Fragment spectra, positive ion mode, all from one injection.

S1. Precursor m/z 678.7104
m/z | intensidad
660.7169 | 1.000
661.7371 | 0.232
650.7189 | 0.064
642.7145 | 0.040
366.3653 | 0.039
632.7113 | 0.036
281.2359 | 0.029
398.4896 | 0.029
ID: Best ion formula, uncertain: C45H92NO2+. A better scan would help confirm this. tR 25.4 min.

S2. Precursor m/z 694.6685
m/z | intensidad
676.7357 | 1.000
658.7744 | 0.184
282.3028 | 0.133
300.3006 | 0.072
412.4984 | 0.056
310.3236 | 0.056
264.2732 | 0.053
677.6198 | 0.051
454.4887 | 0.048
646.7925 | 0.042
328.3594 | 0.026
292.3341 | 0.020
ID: Ion formula C44H88NO4+; adduct and structure open. A better scan would help confirm this. Much of the strong signal is not assigned to this ion. tR 25.5 min.

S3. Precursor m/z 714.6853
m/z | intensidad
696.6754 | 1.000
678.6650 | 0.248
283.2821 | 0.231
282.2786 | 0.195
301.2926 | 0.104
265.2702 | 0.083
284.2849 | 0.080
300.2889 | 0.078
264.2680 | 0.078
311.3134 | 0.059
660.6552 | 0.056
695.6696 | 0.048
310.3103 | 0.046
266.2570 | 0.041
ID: Mass differences fit H2O to 696.6754, 2 H2O to 678.6650. Best ion formula, uncertain: C44H90NO5+. What was isolated is the M+2 isotope of that ion. tR 25.6 min.

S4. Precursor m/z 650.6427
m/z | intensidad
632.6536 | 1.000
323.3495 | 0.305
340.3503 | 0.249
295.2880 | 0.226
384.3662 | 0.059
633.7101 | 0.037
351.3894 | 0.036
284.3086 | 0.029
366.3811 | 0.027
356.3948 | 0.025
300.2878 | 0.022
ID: Best ion formula, uncertain: C42H84NO3+. Much of the strong signal is not assigned to this ion. tR 25.6 min.

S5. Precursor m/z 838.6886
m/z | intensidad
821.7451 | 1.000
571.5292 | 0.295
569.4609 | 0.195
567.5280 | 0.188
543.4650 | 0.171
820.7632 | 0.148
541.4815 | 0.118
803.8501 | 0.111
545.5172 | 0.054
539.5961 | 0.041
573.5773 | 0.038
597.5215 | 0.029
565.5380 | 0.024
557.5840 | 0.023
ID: Best ion formula, uncertain: C53H92NO6+. Much of the strong signal is not assigned to this ion. tR 25.6 min.

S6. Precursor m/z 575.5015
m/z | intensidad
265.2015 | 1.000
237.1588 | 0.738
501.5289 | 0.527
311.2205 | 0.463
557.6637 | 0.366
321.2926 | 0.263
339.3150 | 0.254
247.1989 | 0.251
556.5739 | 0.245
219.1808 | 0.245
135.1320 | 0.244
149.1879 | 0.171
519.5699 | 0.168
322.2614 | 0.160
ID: Best ion formula, uncertain: C37H67O4+. A better scan would help confirm this. Much of the strong signal is not assigned to this ion. tR 25.7 min.

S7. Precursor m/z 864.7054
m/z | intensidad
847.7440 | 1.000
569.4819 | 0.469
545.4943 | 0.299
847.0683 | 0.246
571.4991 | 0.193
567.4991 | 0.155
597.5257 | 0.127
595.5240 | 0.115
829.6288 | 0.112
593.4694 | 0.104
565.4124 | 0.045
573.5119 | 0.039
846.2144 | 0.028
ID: Best ion formula, uncertain: C55H94NO6+. A better scan would help confirm this. tR 25.8 min.

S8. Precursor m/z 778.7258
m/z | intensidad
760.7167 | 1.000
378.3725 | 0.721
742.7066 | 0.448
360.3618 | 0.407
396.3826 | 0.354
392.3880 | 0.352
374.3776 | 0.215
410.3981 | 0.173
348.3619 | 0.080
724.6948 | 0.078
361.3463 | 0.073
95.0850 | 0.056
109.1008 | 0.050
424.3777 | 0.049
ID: Mass differences fit H2O to 760.7167, 2 H2O to 742.7066. Tentatively the lipid Cer 49:2;O4 (C49H95NO5, [M+H]+). Estimated probability 0.65. tR 25.8 min.

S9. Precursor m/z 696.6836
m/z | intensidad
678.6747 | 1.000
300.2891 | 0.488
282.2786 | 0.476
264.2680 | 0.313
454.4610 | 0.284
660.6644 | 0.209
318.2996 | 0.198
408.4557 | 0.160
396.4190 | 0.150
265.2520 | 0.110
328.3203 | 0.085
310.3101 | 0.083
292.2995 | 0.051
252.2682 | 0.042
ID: Mass differences fit H2O to 678.6747, 2 H2O to 660.6644. Fragment formulas: 678.6747 C44H88NO3+, 300.2891 C18H38NO2+, 282.2786 C18H36NO+. Tentatively the lipid Cer 44:0;O3 (C44H89NO4, [M+H]+). Estimated probability 0.65. tR 25.8 min.

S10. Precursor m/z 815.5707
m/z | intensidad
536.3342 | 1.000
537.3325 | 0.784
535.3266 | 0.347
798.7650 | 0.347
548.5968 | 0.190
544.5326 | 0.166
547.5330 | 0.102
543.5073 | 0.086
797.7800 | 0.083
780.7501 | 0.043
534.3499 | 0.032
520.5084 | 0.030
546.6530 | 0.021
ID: Best ion formula, uncertain: C53H73N4O3+. What was isolated is the M+2 isotope of that ion. tR 26.0 min.

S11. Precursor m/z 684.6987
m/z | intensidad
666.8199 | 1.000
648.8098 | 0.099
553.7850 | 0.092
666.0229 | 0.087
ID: Likely inorganic or metal-containing ion. Estimated probability 0.65. tR 26.0 min.

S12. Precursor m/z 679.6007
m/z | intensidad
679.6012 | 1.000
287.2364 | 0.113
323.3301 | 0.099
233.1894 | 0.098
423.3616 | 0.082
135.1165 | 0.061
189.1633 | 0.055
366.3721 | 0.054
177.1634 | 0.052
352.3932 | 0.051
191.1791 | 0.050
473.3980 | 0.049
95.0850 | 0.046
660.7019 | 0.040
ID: [M+H]+ of C46H78O3; a weak lead is CCCCCCCCCCCCCCCC(=O)OC1CCC2(C)C(CCC3(C)C2C(=O)C=C2C4C(C)C(C)CCC4(C)CCC23C)C1(C)C or something close to it. Estimated probability 0.51. tR 26.0 min.

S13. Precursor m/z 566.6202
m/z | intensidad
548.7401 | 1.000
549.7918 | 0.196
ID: Likely inorganic or metal-containing ion. Estimated probability 0.80. tR 26.1 min.

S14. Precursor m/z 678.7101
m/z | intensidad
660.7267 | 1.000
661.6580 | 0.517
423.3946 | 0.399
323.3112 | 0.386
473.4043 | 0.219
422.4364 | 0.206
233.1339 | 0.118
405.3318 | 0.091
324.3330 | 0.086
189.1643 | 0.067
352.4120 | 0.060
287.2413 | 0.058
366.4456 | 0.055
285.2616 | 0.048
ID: Best ion formula, uncertain: C45H92NO2+. A better scan would help confirm this. tR 26.1 min.

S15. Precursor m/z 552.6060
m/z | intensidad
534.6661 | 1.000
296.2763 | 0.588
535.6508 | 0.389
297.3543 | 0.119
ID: Likely inorganic or metal-containing ion. Estimated probability 0.80. tR 26.1 min.

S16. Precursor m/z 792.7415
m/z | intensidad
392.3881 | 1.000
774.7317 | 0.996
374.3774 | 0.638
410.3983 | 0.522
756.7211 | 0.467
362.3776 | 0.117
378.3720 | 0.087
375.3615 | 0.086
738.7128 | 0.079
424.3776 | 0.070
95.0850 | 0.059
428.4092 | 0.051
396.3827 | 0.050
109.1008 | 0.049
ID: Mass differences fit H2O to 774.7317, 2 H2O to 756.7211. Assigned ions: 774.7317 C50H96NO4+, 410.3983 C26H52NO2+, 392.3881 C26H50NO+, 374.3774 C26H48N+. Tentatively the lipid Cer 50:2;O4 (C50H97NO5, [M+H]+). Estimated probability 0.69. tR 26.1 min.

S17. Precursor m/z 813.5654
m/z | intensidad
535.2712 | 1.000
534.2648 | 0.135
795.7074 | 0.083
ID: Best ion formula, uncertain: C53H73N4O3+. A better scan would help confirm this. tR 26.1 min.

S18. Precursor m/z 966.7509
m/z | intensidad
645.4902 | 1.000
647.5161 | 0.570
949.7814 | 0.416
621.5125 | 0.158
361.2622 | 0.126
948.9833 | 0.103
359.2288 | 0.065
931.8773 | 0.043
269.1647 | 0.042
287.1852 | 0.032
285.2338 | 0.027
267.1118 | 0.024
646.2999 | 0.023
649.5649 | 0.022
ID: Best ion formula, uncertain: C63H100NO6+. Likely class: Glycerolipids. Estimated probability 0.76. tR 26.2 min.

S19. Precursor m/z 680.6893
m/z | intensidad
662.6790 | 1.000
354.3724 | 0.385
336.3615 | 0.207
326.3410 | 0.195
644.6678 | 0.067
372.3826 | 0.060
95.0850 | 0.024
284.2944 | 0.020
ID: Mass differences fit H2O to 662.6790. Peaks explained: 662.6790 C44H88NO2+, 354.3724 C23H48NO+. Likely the lipid Cer 44:0;O2 (C44H89NO3, [M+H]+). Estimated probability 0.87. tR 26.2 min.

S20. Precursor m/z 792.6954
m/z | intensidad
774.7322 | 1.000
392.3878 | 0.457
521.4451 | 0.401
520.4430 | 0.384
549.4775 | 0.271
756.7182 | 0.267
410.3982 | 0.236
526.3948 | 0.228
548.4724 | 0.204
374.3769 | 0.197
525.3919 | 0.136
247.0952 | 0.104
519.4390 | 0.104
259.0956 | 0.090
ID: Best ion formula, uncertain: C49H92NO6+. What was isolated is the M+2 isotope of that ion. tR 26.3 min.

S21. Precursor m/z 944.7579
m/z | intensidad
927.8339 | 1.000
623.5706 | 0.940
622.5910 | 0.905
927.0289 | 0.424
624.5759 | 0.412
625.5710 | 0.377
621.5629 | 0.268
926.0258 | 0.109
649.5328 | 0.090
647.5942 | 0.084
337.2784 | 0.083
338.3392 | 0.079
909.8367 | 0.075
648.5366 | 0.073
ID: Best ion formula, uncertain: C61H100NO6+. What was isolated is the M+2 isotope of that ion. tR 26.3 min.

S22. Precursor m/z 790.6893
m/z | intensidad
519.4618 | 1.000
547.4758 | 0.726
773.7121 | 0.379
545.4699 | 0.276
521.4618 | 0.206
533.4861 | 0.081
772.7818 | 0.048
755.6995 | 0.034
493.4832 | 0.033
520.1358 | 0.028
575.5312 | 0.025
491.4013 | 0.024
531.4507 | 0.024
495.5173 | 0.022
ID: Ion formula C49H92NO6+; adduct and structure open. A better scan would help confirm this. tR 26.4 min.

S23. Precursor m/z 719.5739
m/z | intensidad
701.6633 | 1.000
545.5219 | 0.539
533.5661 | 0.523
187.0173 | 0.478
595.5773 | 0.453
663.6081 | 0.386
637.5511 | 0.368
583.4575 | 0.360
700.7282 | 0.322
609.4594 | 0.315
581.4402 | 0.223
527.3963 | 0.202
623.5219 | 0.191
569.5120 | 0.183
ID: Ion formula C51H75O2+; adduct and structure open. A better scan would help confirm this. Much of the strong signal is not assigned to this ion. tR 26.4 min.

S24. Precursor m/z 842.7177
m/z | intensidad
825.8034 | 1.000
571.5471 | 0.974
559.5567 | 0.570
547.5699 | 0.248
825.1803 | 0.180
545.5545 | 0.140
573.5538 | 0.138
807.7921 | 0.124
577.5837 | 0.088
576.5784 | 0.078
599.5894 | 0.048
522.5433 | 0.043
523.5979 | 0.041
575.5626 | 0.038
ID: Best ion formula, uncertain: C53H96NO6+. A better scan would help confirm this. tR 26.4 min.

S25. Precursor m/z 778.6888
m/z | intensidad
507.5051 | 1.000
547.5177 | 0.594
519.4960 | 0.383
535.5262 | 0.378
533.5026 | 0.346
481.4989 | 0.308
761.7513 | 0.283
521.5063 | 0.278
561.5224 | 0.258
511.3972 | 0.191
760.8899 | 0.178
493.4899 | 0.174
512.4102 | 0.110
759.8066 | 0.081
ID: Ion formula C48H92NO6+; adduct and structure open. A better scan would help confirm this. tR 26.5 min.

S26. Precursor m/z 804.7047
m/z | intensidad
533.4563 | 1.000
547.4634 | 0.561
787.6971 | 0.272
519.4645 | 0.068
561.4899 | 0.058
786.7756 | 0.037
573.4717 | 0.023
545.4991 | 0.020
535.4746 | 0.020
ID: Best ion formula, uncertain: C50H94NO6+. tR 26.5 min.

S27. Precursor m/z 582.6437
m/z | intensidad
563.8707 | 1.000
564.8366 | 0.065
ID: Likely inorganic or metal-containing ion. A better scan would help confirm this. Estimated probability 0.78. tR 26.6 min.

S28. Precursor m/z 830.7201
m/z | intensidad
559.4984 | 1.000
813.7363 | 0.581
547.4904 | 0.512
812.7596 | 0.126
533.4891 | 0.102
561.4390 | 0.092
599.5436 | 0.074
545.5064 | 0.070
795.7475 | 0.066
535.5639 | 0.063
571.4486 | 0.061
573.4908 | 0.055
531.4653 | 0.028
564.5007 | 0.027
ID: Best ion formula, uncertain: C52H96NO6+. tR 26.6 min.

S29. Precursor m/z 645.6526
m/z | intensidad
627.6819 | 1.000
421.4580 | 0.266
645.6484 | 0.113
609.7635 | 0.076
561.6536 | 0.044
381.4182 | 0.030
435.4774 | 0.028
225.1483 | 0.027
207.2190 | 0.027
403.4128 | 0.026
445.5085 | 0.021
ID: Ion formula C44H85O2+; adduct and structure open. A better scan would help confirm this. Much of the strong signal is not assigned to this ion. tR 26.7 min.

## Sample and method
Source given for the study: soil microbial community
Instrument: LTQ Orbitrap Velos Pro
Preparation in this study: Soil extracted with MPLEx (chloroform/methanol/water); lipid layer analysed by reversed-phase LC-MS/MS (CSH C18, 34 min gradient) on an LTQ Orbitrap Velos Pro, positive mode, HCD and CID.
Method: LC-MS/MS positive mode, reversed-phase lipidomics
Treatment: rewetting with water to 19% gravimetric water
Time: 90 min after wet-up
Material: arid grassland soil
Study: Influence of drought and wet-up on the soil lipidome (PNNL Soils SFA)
Keywords: soil lipidomics, drought, wet-up
